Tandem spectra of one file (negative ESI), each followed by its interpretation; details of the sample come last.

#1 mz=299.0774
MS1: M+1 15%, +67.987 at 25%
High (over 50%) at m/z 137.0239 [C7H5O3-].
Ion C13H15O8-, likely [M-H]- of C13H16O8; structure open. This scan alone may not settle the call. Observed at 146 s. Collision energy 30.

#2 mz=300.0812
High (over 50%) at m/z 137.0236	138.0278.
Ion C13H15O8-, likely [M-H]- of C13H16O8; structure open. What was isolated is the M+1 isotope of that ion. Observed at 152 s. Collision energy 30.

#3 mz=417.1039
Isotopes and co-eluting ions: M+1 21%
High (over 50%) at m/z 152.0116 [C7H4O4-•].
Mid (15 to 50%) at m/z 109.0285 [C6H5O2-]	417.1028 [precursor].
Ion C17H21O12-, likely [M-H]- of C17H22O12; structure open. Observed at 154 s. Collision energy 30.
Chance of each structure for C17H22O12 [M-H]-: O=C(O)c1cc(OC2OCC(O)C(O)C2OC2OCC(O)(CO)C2O)ccc1O 0.13; none of these 0.87

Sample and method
Organism: Ipomoea batatas
MS platform: Shimadzu LCMS-9030
Material: leaves
Method: reversed-phase C18, negative mode, Shimadzu LCMS-9030 qTOF
Extract: 80% methanol
Strain: Blesbok
Sample metadata: sample source: leaves Biological Replication; number: 4
Title: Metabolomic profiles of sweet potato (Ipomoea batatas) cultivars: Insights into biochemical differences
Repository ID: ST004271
